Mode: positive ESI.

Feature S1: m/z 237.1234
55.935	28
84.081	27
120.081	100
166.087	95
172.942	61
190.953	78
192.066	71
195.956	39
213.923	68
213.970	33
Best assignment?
Likely formula C12H16N2O3 ([M+H]+, ion C12H17N2O3+). Much of the strong signal is not assigned to this ion. RT 51 s.

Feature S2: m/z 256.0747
84.960	10
86.097	6
112.051	100 <C4H6N3O+>
158.928	5
176.939	9
194.949	3
204.935	10
222.943	3
232.928	18
250.938	14
What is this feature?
Likely formula C10H13N3O3S ([M+H]+, ion C10H14N3O3S+). Another ion of the same compound would help confirm this. Estimated probability 0.75. RT 77 s.

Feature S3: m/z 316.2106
70.066	34 <C4H8N+>
86.097	61 <C5H12N+>
114.066	30
157.097	14
159.065	23 <C7H11O4+>
176.092	28 <C7H14NO4+>
199.181	17
216.124	91 <C10H18NO4+>
229.156	16
316.212	100 <precursor>
What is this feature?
Likely formula C16H29NO5 ([M+H]+, ion C16H30NO5+). Estimated probability 0.75. RT 75 s.
Chance of each structure for C16H29NO5 [M+H]+: COC(=O)CCC(=O)OCCN1C(C)(C)CC(O)CC1(C)C (0.38); C=C(CC(=O)OC)OOCCN1C(C)(C)CC(O)CC1(C)C (0.13); CC1(C)CC(O)CC(C)(C)N1CCOC(=O)CCCC(=O)O (in silico) (0.04); something else (0.45)

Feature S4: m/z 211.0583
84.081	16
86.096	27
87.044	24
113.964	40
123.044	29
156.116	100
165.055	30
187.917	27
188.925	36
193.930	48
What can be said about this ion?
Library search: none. No formula scored well. Fragments with one fitting formula: 87.044 C4H7O2+. RT 45 s.

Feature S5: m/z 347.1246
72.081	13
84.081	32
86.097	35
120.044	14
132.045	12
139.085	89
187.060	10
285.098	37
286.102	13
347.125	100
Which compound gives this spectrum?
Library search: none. No formula scored well. Fragments with one fitting formula: 86.097 C5H12N+, 84.081 C5H10N+, 72.081 C4H10N+. RT 56 s.

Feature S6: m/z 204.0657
118.065	7 <C8H8N+ (loss of C3H2O3)>
132.081	4 <C9H10N+ (loss of C2O3)>
144.081	12
146.060	77 <C9H8NO+ (loss of C2H2O2)>
159.092	8
170.060	3
176.071	11 <C10H10NO2+ (loss of CO)>
188.071	100
204.066	7 <precursor>
Which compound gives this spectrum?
Tentative composition C11H10NO3+. Another ion of the same compound would help confirm this. Estimated probability 0.86. RT 55 s.

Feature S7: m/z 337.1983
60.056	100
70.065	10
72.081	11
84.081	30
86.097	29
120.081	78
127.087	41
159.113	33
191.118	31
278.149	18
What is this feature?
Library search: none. Formula candidates: C15H25N6O3+ (score 0.20, explains 89%). Fragments with one fitting formula: 127.087 C6H11N2O+, 120.081 C8H10N+, 86.097 C5H12N+, 84.081 C5H10N+, 72.081 C4H10N+, 70.065 C4H8N+. RT 49 s.

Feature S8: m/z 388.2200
70.066	39 <C4H8N+>
84.044	60 <C4H6NO+>
84.081	55 <C5H10N+>
86.097	100 <C5H12N+>
128.082	23 <C5H10N3O+>
129.066	53 <C5H9N2O2+>
132.102	25 <C6H14NO2+>
211.119	25 <C9H15N4O2+>
240.098	45 <C10H14N3O4+>
370.210	39 <C16H28N5O5+ (loss of H2O)>
Best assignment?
Tentatively Gln-Gln-Leu, CC(C)CC(NC(=O)C(CCC(N)=O)NC(=O)C(N)CCC(N)=O)C(=O)O or a related isomer (C16H29N5O6, [M+H]+). Estimated probability 0.51. RT 41 s.
Chance of each structure for C16H29N5O6 [M+H]+: Gln-Gln-Leu, CC(C)CC(NC(=O)C(CCC(N)=O)NC(=O)C(N)CCC(N)=O)C(=O)O (0.43); Gln-Gln-Ile, CCC(C)C(NC(=O)C(CCC(N)=O)NC(=O)C(N)CCC(N)=O)C(=O)O (0.10); something else (0.47)
